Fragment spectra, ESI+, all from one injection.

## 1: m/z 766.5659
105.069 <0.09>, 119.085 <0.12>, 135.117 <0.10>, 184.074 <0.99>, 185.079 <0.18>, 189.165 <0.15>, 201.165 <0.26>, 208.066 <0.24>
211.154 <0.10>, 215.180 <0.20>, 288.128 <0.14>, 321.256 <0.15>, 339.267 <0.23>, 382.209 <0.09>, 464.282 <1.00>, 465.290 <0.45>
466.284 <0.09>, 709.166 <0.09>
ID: Fragments with one fitting formula: 135.117 C10H15+. tR 510 s.

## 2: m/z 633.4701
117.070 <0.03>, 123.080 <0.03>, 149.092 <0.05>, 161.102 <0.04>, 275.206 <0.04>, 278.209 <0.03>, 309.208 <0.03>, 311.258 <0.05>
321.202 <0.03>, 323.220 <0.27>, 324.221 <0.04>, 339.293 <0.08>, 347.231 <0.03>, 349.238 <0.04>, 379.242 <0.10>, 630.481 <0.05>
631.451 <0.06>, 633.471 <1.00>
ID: Fragments with one fitting formula: 149.092 C5H13N2O3+, 123.080 C8H11O+, 117.070 C9H9+. tR 514 s.

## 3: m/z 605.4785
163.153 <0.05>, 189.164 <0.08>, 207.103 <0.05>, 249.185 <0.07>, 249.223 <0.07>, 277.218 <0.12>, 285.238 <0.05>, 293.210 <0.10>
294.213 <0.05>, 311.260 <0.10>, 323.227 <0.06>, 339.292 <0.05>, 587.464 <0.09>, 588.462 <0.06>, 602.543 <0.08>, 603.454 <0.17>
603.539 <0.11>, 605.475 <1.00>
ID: Best ion formula, uncertain: C37H65O6+. tR 527 s.

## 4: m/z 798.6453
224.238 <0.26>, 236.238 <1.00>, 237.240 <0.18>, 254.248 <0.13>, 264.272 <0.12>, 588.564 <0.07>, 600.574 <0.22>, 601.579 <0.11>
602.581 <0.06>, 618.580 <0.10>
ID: A weak lead: HexCer 40:2;O3, C46H87NO9, [M+H]+. tR 557 s.
Fragment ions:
m/z 236.238 C16H30N+
m/z 254.248 C16H32NO+
m/z 600.574 C40H74NO2+ (loss of C6H14O7)
m/z 618.580 C40H76NO3+ (loss of C6H12O6)

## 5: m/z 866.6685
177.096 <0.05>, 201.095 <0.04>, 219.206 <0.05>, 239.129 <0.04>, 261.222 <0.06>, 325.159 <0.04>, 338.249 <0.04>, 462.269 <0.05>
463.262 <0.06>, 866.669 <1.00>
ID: Ion formula C48H93NNaO10+; adduct and structure open. This ion alone may not settle the call. tR 568 s.

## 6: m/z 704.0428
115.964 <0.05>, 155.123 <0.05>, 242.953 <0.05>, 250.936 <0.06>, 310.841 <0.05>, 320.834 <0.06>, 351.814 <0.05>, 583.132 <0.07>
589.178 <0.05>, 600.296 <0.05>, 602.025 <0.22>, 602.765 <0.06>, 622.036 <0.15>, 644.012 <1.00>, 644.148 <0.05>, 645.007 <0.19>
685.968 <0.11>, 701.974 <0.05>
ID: Formula candidates: C19H22ClF3N3O20+ 1.00. Top candidate: [M+H]+ of C19H21ClF3N3O20. Under C19H22ClF3N3O20+: fragment formulas: 645.007 C17H17ClF3N2O19+, 644.012 C18H18ClF3NO19+, 602.025 C19H15F3NO18+, 155.123 C10H16F+. tR 764 s.

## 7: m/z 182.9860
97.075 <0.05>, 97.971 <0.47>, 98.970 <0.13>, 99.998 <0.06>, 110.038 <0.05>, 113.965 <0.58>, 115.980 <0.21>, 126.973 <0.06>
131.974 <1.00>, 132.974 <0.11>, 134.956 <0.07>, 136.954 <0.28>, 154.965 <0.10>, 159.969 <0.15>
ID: Likely inorganic or metal-containing ion. tR 788 s.

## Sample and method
Source given for the study: Chordata
Mass spectrometer: maXis
Extract: methanol (100%)
Method: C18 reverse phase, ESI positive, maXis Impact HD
Health: no disease reported
Material: feces (bile acid extract)
Animal group: fish
Study: TEST Bile Acids
Repository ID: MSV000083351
